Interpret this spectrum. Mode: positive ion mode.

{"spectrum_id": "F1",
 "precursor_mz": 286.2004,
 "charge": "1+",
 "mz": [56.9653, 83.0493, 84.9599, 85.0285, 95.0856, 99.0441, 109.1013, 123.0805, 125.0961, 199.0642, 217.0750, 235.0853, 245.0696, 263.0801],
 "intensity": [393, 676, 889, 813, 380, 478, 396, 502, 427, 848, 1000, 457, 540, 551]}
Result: Likely formula C15H24O4 ([M+NH4]+, ion C15H28NO4+). It comes off at 2.5 min.
Peak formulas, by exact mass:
- 83.0493 C5H7O+
- 85.0285 C4H5O2+
- 95.0856 C7H11+
- 99.0441 C5H7O2+
- 109.1013 C8H13+
- 123.0805 C8H11O+
- 125.0961 C8H13O+

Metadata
Species: Homo sapiens
Mass spectrometer: Q Exactive
Material: arm skin swab
Method: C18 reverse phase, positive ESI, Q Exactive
Extract: ethanol-water (9:1)
Time: day 0
